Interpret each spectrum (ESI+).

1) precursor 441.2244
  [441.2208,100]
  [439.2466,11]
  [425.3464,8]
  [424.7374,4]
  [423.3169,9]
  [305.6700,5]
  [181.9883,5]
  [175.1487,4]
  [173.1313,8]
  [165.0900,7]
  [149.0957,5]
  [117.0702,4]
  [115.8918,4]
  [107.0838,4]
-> Tentative composition C24H34NaO6+. A better scan would help confirm this. Retention 483 s.

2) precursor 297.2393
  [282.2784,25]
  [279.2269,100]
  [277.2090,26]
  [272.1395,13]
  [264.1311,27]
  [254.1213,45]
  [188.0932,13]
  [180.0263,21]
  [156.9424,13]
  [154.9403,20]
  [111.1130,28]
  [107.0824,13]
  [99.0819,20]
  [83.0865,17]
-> Tentative composition C18H33O3+. A better scan would help confirm this. Some main peaks are unassigned, so the spectrum may be mixed. Retention 489 s.

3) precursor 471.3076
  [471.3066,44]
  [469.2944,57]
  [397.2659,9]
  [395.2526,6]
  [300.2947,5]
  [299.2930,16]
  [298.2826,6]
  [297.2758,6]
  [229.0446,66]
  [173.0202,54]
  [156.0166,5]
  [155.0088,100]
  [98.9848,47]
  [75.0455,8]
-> A weak lead: LPG O-16:0, C22H47O8P, [M+H]+. Retention 483 s.
Peak assignments: 98.9848: H4O4P+ | 155.0088: C3H8O5P+ | 173.0202: C3H10O6P+ | 229.0446: C6H14O7P+ | 297.2758: C19H37O2+ loss of C3H11O6P | 299.2930: C19H39O2+ loss of C3H9O6P | 395.2526: C19H40O6P+ loss of C3H8O2 | 397.2659: C19H42O6P+ loss of C3H6O2 | 471.3066: precursor

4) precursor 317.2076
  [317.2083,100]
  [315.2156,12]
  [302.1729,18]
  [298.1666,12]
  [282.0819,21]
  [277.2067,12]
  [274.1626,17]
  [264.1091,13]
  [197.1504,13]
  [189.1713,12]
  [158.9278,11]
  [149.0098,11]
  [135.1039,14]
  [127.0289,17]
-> The ion is C18H30NaO3+. Another ion of the same compound would help confirm this. Some main peaks are unassigned, so the spectrum may be mixed. Retention 481 s.

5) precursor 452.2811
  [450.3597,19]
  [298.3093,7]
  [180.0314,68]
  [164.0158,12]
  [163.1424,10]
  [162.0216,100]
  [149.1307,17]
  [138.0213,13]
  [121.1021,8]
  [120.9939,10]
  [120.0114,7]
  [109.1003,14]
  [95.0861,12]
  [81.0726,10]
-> [M+H]+ of C25H41NO4S; best candidate, uncertain: CC(=O)NC(CS(=O)CC=C(C)CCC=C(C)CCC=C(C)CCC=C(C)C)C(=O)O. Retention 485 s.
Peak assignments: 95.0861: C7H11+ | 109.1003: C8H13+ | 120.0114: C3H6NO2S+ | 120.9939: C3H5O3S+ | 121.1021: C9H13+ | 138.0213: C3H8NO3S+ | 149.1307: C11H17+ | 162.0216: C5H8NO3S+ | 164.0158: C8H6NOS+ | 180.0314: C5H10NO4S+
Candidates for C25H41NO4S [M+H]+, with the chance of each: CC(=O)NC(CS(=O)CC=C(C)CCC=C(C)CCC=C(C)CCC=C(C)C)C(=O)O 0.52 | not listed 0.48

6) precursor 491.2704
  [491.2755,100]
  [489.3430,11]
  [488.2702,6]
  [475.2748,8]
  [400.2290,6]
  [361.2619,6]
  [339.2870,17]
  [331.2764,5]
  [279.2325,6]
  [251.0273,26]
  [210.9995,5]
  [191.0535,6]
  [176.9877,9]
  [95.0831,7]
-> A weak lead: LPG O-16:1, C22H45O8P, [M+Na]+. A better scan would help confirm this. Retention 489 s.
Peak assignments: 279.2325: C18H31O2+ | 491.2755: precursor

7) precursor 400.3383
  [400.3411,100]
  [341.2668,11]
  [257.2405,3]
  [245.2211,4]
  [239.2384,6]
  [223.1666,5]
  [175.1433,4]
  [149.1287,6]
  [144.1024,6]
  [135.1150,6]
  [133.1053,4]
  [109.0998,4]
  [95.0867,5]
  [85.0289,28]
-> Tentative composition C23H46NO4+. Retention 483 s.
Peak assignments: 85.0289: C4H5O2+ | 109.0998: C8H13+ | 135.1150: C10H15+ | 144.1024: C7H14NO2+ | 341.2668: C20H37O4+ loss of C3H9N | 400.3411: precursor

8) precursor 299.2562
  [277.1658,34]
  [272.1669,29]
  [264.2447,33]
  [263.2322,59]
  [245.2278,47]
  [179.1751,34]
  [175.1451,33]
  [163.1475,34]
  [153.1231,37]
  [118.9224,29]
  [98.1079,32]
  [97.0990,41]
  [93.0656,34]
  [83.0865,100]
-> Tentative composition C18H35O3+. Some main peaks are unassigned, so the spectrum may be mixed. Retention 483 s.

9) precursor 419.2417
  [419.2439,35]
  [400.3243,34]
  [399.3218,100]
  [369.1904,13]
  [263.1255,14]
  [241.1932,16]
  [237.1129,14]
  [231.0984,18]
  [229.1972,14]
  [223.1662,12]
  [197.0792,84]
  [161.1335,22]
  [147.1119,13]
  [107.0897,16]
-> Tentative composition C24H35O6+. A better scan would help confirm this. Retention 481 s.

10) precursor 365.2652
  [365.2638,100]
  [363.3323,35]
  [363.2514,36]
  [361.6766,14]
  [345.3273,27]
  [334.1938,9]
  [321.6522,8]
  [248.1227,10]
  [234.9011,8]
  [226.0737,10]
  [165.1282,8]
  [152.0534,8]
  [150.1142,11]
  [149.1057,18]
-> Tentative composition C20H38NaO4+. Another ion of the same compound would help confirm this. Retention 493 s.

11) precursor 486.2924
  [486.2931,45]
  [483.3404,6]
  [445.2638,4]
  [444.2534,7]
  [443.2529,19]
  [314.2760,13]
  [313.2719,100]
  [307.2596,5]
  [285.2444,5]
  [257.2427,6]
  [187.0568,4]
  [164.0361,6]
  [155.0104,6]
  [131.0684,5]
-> A weak lead: LPE O-18:2, C23H46NO6P, [M+Na]+. A better scan would help confirm this. Retention 478 s.
Peak assignments: 131.0684: C6H11O3+ | 313.2719: C19H37O3+ loss of C4H9NNaO3P | 443.2529: C21H41NaO6P+ loss of C2H5N | 486.2931: precursor

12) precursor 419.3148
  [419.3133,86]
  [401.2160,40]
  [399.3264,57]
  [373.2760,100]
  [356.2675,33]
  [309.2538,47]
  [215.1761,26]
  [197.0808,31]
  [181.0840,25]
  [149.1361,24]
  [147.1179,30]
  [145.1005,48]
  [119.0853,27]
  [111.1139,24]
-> Tentative composition C26H43O4+. Retention 486 s.

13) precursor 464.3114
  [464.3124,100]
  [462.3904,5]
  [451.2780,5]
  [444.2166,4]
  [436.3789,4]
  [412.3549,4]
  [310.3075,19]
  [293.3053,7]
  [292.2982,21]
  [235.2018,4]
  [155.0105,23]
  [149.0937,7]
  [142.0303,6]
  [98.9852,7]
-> A weak lead: LPE O-18:2, C23H46NO6P, [M+H]+. A better scan would help confirm this. Retention 487 s.
Peak assignments: 98.9852: H4O4P+ | 149.0937: C10H13O+ | 235.2018: C16H27O+ | 292.2982: C20H38N+ loss of C3H9O6P | 310.3075: C20H40NO+ loss of C3H7O5P | 464.3124: precursor

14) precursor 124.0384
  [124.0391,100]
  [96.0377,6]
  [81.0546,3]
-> The ion is C6H6NO2+. A better scan would help confirm this. Retention 488 s.

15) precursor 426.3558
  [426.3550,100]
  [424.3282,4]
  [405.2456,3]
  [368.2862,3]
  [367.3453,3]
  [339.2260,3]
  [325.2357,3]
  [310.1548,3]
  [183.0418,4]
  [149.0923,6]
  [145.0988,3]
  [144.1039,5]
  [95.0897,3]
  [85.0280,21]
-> The ion is C25H48NO4+. Likely class: Fatty Acyls. A better scan would help confirm this. Retention 489 s.
Peak assignments: 85.0280: C4H5O2+ | 145.0988: C11H13+ | 325.2357: C19H33O4+ loss of C6H15N | 426.3550: precursor

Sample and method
Source: Mus musculus
Acquired on: maXis
Study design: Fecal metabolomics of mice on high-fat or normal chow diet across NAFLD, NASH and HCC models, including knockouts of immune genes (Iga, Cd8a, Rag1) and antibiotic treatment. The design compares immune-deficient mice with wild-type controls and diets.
Run details: antibiotics: none; treatment: high-fat diet; strain: C57Bl/6; method: reverse phase C18, ESI positive, maXis Impact HD; time: 5 months; health: FVB, NASH driven HCC; material: feces; extract: ethanol-water (9:1)
Project: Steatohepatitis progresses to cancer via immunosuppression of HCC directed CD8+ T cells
Tags: Steatohepatitis, cancer, immunosuppression, NASH, NAFLD, HCC
Accession: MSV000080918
